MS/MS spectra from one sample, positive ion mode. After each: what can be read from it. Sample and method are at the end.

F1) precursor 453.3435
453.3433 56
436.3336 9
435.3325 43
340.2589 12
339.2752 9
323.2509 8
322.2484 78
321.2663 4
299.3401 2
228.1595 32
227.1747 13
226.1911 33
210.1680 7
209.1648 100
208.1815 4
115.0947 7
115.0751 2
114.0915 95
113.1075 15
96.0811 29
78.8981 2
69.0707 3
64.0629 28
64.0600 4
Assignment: Small ions: 114.0915 C6H12NO+, 113.1075 C6H13N2+, 96.0811 C6H10N+. Formula: undetermined. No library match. Observed at 115 s.

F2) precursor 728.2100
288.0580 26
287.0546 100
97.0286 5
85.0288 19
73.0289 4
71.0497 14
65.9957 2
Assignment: Small ions: 85.0288 C4H5O2+, 71.0497 C4H7O+. Formula: undetermined. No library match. Observed at 105 s.

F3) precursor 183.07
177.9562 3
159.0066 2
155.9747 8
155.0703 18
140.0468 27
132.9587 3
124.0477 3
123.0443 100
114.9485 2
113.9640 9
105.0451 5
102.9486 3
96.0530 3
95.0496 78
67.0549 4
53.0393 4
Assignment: Small ions: 105.0451 C6H5N2+. Formula: undetermined. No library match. Observed at 119 s.

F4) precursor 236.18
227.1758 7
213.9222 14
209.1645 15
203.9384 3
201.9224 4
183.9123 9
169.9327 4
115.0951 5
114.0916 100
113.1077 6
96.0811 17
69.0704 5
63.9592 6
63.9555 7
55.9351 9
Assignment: Formula: undetermined. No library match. Observed at 101 s.

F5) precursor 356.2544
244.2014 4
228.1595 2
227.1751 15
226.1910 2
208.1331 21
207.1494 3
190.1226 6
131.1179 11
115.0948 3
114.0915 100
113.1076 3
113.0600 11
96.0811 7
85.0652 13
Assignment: Small ions: 131.1179 C6H15N2O+, 114.0915 C6H12NO+, 113.0600 C6H9O2+, 96.0811 C6H10N+, 85.0652 C5H9O+. Formula: undetermined. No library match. Observed at 96 s.

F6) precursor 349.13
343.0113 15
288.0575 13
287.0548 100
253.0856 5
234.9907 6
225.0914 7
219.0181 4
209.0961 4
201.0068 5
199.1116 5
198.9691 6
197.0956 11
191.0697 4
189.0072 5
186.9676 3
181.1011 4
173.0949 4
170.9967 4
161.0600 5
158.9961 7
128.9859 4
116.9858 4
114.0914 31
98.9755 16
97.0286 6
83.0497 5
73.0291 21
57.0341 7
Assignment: Small ions: 114.0914 C6H12NO+, 97.0286 C5H5O2+. Formula: undetermined. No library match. Observed at 118 s.

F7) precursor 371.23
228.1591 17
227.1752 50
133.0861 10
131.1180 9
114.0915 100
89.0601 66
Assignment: Small ions: 133.0861 C6H13O3+, 131.1180 C6H15N2O+, 114.0915 C6H12NO+, 89.0601 C4H9O2+. Formula: undetermined. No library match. Observed at 94 s.

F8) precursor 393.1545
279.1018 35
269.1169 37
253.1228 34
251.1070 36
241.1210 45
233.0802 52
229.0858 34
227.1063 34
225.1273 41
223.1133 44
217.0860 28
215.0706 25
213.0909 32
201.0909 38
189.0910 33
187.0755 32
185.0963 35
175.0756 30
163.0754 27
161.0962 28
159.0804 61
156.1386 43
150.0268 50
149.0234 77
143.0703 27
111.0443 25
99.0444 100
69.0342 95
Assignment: Small ions: 159.0804 C11H11O+, 156.1386 C9H18NO+, 143.0703 C7H11O3+, 111.0443 C6H7O2+, 99.0444 C5H7O2+. Formula: undetermined. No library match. Observed at 117 s.

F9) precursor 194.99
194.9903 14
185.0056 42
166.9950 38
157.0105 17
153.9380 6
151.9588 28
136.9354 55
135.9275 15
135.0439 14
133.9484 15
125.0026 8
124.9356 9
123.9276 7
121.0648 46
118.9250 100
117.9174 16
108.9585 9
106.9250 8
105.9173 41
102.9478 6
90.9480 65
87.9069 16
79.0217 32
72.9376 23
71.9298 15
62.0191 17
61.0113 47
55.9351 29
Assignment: Likely inorganic or metal-containing ion. Observed at 106 s.

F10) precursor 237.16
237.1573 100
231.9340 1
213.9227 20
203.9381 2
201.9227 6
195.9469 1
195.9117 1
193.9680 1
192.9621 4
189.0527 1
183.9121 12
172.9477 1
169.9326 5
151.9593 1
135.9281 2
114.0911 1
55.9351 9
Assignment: Likely inorganic or metal-containing ion. Observed at 113 s.

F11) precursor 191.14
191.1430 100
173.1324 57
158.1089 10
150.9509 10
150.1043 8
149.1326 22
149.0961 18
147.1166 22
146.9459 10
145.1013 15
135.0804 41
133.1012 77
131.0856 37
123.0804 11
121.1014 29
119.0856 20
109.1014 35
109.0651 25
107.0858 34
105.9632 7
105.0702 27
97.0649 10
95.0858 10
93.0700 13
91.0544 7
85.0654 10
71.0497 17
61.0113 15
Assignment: Small ions: 149.1326 C11H17+, 147.1166 C11H15+, 145.1013 C11H13+, 133.1012 C10H13+, 131.0856 C10H11+, 119.0856 C9H11+, 109.1014 C8H13+, 97.0649 C6H9O+, 95.0858 C7H11+, 85.0654 C5H9O+, 71.0497 C4H7O+. Formula: undetermined. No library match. Observed at 102 s.

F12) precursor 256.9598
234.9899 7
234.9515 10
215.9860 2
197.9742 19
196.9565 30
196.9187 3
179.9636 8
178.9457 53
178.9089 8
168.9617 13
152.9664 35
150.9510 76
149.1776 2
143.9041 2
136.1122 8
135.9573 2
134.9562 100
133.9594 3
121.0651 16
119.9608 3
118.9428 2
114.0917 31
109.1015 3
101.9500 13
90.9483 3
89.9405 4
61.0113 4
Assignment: Likely inorganic or metal-containing ion. Observed at 110 s.

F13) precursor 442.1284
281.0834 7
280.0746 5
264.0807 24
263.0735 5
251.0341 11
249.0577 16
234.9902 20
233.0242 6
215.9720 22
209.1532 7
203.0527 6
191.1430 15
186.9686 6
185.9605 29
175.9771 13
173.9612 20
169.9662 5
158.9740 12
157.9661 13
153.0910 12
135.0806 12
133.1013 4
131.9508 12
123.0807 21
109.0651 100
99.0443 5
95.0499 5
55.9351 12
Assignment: Small ions: 135.0806 C9H11O+, 123.0807 C8H11O+, 109.0651 C7H9O+. Formula: undetermined. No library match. Observed at 103 s.

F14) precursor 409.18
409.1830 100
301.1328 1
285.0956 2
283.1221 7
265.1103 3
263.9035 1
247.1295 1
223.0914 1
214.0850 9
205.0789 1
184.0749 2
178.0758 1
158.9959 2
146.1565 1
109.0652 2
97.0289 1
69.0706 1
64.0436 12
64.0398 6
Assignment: Small ions: 109.0652 C7H9O+, 97.0289 C5H5O2+. Formula: undetermined. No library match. Observed at 103 s.

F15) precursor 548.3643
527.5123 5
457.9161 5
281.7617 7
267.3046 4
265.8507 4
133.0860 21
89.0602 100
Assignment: Small ions: 133.0860 C6H13O3+, 89.0602 C4H9O2+. Formula: undetermined. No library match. Observed at 116 s.

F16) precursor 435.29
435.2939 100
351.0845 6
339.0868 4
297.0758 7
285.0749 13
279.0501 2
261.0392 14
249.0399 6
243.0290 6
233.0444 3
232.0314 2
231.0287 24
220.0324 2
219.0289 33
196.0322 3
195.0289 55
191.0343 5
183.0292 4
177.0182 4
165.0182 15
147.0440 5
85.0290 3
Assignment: Small ions: 165.0182 C8H5O4+, 85.0290 C4H5O2+. Formula: undetermined. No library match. Observed at 108 s.

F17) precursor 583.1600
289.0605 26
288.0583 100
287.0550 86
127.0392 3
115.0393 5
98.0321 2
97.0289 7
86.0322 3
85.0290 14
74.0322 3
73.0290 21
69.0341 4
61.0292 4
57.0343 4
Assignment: Small ions: 97.0289 C5H5O2+, 85.0290 C4H5O2+, 73.0290 C3H5O2+. Formula: undetermined. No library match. Observed at 117 s.

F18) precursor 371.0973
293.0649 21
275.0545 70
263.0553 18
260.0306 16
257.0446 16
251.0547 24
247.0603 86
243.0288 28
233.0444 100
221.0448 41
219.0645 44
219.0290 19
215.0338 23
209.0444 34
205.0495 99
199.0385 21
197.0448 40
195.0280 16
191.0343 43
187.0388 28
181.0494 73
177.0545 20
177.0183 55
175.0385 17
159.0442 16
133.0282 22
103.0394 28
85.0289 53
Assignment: Small ions: 103.0394 C4H7O3+, 85.0289 C4H5O2+. Formula: undetermined. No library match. Observed at 109 s.

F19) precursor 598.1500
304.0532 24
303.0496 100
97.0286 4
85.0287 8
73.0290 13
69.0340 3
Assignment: Small ions: 85.0287 C4H5O2+, 73.0290 C3H5O2+. Formula: undetermined. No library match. Observed at 107 s.

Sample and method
Organism or sample type: Euphorbiaceae
Mass spectrometer: Q-Exactive Plus
Preparation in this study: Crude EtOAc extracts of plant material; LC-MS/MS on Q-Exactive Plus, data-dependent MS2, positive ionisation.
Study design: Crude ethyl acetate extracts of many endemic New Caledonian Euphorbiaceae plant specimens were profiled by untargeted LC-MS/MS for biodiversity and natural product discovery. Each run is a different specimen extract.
Material: plant crude extract
Method: Q-Exactive Plus, ddMS2, positive mode
Extract: ethyl acetate
Setting: New Caledonia
Dataset: New Caledonian Euphorbiaceae part2
